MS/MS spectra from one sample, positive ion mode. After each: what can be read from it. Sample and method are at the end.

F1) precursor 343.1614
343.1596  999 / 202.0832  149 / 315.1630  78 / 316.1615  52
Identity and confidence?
Losses from the precursor: CO to 315.1630. Peaks explained: 315.1630 C16H24N2NaO3+, 202.0832 C12H12NO2+. Ion formula probably C17H24N2NaO4+. It comes off at 3.9 min.

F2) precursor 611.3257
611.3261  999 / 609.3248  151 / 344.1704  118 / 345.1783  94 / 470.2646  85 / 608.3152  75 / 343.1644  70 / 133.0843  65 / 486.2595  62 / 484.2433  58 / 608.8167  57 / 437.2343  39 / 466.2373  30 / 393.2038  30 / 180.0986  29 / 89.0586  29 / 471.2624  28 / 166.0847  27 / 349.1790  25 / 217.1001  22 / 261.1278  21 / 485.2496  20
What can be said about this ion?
Low-mass fragments fit 89.0586 C4H9O2+. No confident formula. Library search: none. It comes off at 3.8 min.

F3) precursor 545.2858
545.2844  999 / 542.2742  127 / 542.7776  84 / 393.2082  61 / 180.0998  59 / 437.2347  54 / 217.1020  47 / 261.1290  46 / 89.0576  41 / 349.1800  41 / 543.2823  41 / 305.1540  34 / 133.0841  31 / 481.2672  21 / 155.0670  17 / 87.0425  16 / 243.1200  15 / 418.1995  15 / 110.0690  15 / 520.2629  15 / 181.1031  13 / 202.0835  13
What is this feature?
Losses from the precursor: CH2O2 + H2O to 481.2672. Low-mass fragments fit 87.0425 C4H7O2+. No confident formula. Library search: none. It comes off at 3.7 min.

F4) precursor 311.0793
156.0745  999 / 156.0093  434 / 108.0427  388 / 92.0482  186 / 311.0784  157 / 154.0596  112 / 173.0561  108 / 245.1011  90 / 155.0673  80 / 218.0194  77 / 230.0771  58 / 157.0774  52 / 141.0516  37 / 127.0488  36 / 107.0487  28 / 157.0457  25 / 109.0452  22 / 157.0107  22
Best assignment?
Fragment formulas: 156.0745 C6H10N3O2+, 156.0093 C6H6NO2S+. [M+H]+ of C12H14N4O4S, probably Sulfadimethoxine, COc1cc(NS(=O)(=O)c2ccc(N)cc2)nc(OC)n1. It comes off at 3.8 min.
Possible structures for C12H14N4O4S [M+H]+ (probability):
- 0.79 Sulfadimethoxine, COc1cc(NS(=O)(=O)c2ccc(N)cc2)nc(OC)n1
- 0.09 sulphamoprine, COc1cc(OC)nc(NS(=O)(=O)c2ccc(N)cc2)n1
- 0.05 Sulfadoxine, COc1ncnc(NS(=O)(=O)c2ccc(N)cc2)c1OC
- 0.07 none of these

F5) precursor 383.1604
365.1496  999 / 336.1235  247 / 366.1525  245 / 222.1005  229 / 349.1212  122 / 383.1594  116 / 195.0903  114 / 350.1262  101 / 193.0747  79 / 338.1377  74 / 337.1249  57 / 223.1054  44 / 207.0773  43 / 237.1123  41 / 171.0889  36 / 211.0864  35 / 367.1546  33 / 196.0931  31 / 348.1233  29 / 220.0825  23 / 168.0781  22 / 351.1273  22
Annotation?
Formula candidates: C18H27N2O5S+ (76% of fragment height); C21H24ClN4O+ (70% of fragment height). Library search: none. It comes off at 3.9 min.

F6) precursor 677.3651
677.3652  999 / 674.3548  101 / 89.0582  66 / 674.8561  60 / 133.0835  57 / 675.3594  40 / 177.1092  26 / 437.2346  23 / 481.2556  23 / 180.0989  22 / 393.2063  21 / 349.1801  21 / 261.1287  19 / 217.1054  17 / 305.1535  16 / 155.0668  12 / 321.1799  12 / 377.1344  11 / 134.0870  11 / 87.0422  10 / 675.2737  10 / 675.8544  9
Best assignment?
Low-mass fragments fit 89.0582 C4H9O2+, 87.0422 C4H7O2+. No confident formula. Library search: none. It comes off at 3.9 min.

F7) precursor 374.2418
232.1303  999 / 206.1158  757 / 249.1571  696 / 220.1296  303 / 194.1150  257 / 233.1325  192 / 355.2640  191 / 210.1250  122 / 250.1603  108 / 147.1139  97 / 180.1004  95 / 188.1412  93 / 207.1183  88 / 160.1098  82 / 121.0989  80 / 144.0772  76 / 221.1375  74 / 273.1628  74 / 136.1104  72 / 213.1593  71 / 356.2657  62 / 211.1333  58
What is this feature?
Fragment formulas: 232.1303 C14H18NO2+, 206.1158 C12H16NO2+. C21H32N3O3+; most likely C21H31N3O3 as [M+H]+. No structure assigned. It comes off at 3.6 min.

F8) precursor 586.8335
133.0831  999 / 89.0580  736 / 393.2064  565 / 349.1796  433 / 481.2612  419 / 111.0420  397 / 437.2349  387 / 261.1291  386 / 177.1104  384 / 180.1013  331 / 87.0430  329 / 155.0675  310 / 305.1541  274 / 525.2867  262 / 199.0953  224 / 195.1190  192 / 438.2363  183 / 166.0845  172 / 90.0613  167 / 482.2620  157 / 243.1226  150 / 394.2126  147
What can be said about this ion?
Low-mass fragments fit 89.0580 C4H9O2+, 87.0430 C4H7O2+. No confident formula. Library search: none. It comes off at 3.8 min.

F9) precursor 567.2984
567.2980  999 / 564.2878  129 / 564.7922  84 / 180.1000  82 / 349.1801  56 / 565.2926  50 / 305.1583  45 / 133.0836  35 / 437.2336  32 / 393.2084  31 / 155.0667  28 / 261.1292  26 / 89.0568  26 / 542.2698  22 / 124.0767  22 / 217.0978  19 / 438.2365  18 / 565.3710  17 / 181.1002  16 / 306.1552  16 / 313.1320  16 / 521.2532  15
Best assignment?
Losses from the precursor: C2H6O to 521.2532. No confident formula. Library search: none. It comes off at 3.7 min.

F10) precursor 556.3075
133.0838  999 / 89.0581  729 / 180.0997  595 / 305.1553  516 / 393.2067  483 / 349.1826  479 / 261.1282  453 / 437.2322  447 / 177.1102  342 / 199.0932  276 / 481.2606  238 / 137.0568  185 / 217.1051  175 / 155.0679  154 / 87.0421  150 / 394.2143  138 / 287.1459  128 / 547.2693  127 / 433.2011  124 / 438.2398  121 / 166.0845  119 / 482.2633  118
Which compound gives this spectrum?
Low-mass fragments fit 89.0581 C4H9O2+. No confident formula. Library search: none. It comes off at 3.7 min.

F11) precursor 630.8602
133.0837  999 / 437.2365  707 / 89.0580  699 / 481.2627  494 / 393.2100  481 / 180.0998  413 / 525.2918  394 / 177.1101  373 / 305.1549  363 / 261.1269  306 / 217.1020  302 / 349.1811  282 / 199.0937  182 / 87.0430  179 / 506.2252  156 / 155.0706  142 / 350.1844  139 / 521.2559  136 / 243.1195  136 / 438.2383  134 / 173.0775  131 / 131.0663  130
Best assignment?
Low-mass fragments fit 89.0580 C4H9O2+, 87.0430 C4H7O2+. No confident formula. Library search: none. It comes off at 3.9 min.

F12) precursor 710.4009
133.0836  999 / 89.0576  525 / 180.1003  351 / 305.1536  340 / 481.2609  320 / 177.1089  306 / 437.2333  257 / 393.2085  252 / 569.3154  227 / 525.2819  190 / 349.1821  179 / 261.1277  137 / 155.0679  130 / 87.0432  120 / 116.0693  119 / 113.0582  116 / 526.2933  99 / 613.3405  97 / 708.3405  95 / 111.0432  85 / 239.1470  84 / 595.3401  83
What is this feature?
Low-mass fragments fit 116.0693 C5H10NO2+, 111.0432 C6H7O2+, 87.0432 C4H7O2+. No confident formula. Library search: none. It comes off at 4.0 min.

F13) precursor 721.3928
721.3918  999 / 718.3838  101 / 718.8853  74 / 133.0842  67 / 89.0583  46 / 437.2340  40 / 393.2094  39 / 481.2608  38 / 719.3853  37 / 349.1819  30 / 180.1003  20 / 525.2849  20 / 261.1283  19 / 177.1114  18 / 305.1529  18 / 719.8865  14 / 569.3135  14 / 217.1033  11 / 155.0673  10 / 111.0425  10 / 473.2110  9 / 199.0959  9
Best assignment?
Ion formula probably C43H53N4O6+. A better scan would help confirm this. It comes off at 4.0 min.

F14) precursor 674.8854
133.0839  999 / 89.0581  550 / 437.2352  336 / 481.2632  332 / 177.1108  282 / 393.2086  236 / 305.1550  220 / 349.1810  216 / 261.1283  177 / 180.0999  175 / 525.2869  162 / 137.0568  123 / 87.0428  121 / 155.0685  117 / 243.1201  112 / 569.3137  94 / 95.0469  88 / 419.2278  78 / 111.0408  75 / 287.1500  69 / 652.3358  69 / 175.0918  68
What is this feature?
Low-mass fragments fit 89.0581 C4H9O2+, 87.0428 C4H7O2+. No confident formula. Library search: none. It comes off at 3.9 min.

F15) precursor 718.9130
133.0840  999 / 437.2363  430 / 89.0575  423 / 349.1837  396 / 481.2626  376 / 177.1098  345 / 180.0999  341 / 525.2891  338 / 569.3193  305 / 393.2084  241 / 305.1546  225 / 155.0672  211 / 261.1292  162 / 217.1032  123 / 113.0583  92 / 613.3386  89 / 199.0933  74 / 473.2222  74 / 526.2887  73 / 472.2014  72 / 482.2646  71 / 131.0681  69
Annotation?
No confident formula. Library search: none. It comes off at 4.0 min.

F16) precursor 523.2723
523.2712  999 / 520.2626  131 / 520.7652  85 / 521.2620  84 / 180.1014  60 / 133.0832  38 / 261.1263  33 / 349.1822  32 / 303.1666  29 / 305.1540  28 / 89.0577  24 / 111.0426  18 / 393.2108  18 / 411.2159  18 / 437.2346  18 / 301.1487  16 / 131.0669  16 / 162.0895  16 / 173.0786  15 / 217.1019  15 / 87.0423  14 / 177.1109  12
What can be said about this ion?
Low-mass fragments fit 87.0423 C4H7O2+. No confident formula. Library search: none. It comes off at 3.6 min.

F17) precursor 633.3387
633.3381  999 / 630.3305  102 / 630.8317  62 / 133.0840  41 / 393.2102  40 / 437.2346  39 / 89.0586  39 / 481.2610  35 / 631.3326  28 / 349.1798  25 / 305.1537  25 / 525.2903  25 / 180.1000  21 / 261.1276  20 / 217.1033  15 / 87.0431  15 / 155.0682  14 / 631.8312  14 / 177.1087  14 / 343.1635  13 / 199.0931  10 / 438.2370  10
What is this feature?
Low-mass fragments fit 89.0586 C4H9O2+, 87.0431 C4H7O2+. No confident formula. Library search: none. It comes off at 3.9 min.

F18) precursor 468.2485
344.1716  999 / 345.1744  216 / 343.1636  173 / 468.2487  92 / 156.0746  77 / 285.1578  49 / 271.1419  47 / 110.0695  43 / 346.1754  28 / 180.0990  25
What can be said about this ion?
Ion formula probably C26H34N3O5+. A better scan would help confirm this. It comes off at 3.8 min.

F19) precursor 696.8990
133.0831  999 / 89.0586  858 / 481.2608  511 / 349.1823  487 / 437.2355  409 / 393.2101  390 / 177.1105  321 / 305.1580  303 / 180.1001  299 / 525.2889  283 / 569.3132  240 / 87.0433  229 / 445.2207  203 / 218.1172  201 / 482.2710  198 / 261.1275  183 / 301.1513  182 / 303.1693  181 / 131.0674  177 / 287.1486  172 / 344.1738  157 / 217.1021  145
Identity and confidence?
Low-mass fragments fit 89.0586 C4H9O2+, 87.0433 C4H7O2+. No confident formula. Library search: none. It comes off at 4.0 min.

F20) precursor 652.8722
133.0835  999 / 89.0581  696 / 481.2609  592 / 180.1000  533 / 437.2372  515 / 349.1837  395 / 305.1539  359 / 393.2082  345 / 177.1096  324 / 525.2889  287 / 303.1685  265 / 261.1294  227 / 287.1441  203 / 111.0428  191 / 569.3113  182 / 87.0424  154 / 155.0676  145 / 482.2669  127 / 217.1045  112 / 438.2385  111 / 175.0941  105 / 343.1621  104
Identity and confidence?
Low-mass fragments fit 89.0581 C4H9O2+, 87.0424 C4H7O2+. No confident formula. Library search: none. It comes off at 3.9 min.

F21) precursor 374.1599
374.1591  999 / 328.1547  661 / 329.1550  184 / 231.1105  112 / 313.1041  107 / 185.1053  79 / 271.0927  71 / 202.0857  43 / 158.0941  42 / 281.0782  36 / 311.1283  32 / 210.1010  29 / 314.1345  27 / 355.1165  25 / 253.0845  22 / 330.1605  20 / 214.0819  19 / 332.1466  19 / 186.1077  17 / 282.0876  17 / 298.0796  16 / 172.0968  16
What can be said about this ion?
Ion formula probably C20H25N2O3S+. What was isolated is the M+1 isotope of that ion. It comes off at 3.8 min.

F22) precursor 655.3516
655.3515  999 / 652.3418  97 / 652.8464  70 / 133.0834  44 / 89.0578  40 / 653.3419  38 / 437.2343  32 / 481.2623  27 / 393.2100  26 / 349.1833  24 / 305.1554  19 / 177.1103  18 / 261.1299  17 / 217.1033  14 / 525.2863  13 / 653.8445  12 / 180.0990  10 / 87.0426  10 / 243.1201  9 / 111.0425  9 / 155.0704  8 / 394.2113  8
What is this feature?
Low-mass fragments fit 89.0578 C4H9O2+, 87.0426 C4H7O2+. No confident formula. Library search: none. It comes off at 3.9 min.

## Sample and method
Species: Homo sapiens
Acquired on: maXis
Preparation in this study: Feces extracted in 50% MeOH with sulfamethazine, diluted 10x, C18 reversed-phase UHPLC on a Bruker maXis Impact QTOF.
Sample metadata: treatment: no buffer; material: feces; clinical group: HIV infection with opioid and methamphetamine addiction; extract: 50% methanol; method: C18 RP-UHPLC, Bruker maXis Impact
Project: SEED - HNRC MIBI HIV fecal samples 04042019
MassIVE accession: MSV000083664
